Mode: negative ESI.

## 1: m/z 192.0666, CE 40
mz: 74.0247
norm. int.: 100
ann: C2H4NO2-
Interpretation: C10H10NO3-; most likely C10H11NO3 as [M-H]-. No structure assigned. Observed at 127 s.

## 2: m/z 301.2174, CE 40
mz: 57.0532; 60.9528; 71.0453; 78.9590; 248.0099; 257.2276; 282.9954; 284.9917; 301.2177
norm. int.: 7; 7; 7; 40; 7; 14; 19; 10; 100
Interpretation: The ion is C20H29O2-. May be an in-source fragment. Observed at 127 s.

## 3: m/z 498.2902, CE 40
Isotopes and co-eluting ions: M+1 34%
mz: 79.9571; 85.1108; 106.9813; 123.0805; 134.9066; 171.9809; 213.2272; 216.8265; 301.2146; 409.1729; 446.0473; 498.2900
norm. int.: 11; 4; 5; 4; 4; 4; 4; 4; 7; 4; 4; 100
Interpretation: [M-H]- of C26H45NO6S; best candidate, uncertain: Taurodeoxycholic acid, CC(CCC(=O)NCCS(=O)(=O)O)C1CCC2C3CCC4CC(O)CCC4(C)C3CC(O)C12C. Observed at 127 s.

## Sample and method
Mass spectrometer: Thermo Q Exactive HF-X Orbitrap
Study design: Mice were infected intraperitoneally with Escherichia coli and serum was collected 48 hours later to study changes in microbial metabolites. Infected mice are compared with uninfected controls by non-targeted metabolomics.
Run details: run type: pooled QC; method: negative ion data-dependent MS/MS; material: Blood (serum); chromatography: HILIC; SeQuant ZIC- pHILIC (150 x 2.1mm,5um)
Dataset: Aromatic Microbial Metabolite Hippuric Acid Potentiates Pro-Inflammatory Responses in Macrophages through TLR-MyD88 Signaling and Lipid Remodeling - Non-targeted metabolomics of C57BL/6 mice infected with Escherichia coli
